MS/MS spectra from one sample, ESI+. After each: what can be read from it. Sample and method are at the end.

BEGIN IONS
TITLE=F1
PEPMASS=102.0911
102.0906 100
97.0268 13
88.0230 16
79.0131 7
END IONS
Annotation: Best ion formula, uncertain: C5H12NO+. This scan alone may not settle the call. Elutes at 0.6 min.

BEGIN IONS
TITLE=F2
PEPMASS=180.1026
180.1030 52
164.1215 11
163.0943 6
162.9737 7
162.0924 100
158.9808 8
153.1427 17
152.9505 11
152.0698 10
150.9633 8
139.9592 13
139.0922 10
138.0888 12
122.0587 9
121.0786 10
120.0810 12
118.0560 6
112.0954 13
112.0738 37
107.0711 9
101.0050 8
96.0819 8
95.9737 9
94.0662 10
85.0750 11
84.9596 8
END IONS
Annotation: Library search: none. No formula scored well. Precursor loses H2O to 162.0924, C2H4O2 to 120.0810. Low-mass fragments fit 120.0810 C8H10N+. Elutes at 0.6 min.

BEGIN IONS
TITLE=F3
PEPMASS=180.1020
180.1024 93 precursor
168.0388 6
164.9817 5
163.0955 24
162.0909 100 C10H12NO+
156.9818 5
153.1457 10
152.0635 6
139.0899 6
138.0884 15
136.1084 5
135.0034 6
122.0802 7
112.0748 36 C6H10NO+
112.0506 8
111.0510 5
108.0467 5
107.0701 6
104.0486 7 C7H6N+
95.0747 4
87.0435 6 C4H7O2+
86.0949 9
86.0558 5
82.9987 8
END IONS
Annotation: C10H14NO2+; most likely C10H13NO2 as [M+H]+. No structure assigned. Confidence 0.83. Elutes at 0.6 min.

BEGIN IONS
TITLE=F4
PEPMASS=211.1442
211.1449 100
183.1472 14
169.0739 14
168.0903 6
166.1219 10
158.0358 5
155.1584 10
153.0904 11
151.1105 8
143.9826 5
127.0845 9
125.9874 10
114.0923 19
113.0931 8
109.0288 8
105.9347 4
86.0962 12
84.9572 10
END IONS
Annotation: The ion is C11H19N2O2+. This scan alone may not settle the call. Elutes at 0.6 min.

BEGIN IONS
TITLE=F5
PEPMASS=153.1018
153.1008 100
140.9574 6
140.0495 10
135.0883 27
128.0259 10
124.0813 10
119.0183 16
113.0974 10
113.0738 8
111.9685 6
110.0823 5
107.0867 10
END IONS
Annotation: The ion is C8H13N2O+. This scan alone may not settle the call. Elutes at 0.7 min.

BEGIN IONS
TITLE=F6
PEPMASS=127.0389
127.0381 100 precursor
115.9439 2
115.0251 3
109.0291 11 C6H5O2+
108.0410 1
101.0591 1
100.0361 1
99.0386 2
84.9584 5
81.0338 11 C5H5O+
END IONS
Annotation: The ion is C6H7O3+. This scan alone may not settle the call. Confidence 0.98. Elutes at 0.9 min.

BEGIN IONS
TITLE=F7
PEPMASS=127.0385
127.0384 100 precursor
112.0499 2
110.0323 2
109.0285 36 C6H5O2+
99.0441 2 C5H7O2+
85.9904 2
84.9581 3
82.0355 2
81.0337 12 C5H5O+
END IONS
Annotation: The ion is C6H7O3+. This scan alone may not settle the call. Confidence 0.97. Elutes at 1.0 min.

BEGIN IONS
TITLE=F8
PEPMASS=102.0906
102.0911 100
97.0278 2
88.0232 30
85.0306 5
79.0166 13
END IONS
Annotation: The ion is C5H12NO+. This scan alone may not settle the call. Elutes at 1.1 min.

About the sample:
Acquired on: maXis
Run type: blank
Method: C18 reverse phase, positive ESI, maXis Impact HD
Dataset: HMP cultures full set
Keywords: bacteria, cultures, gut
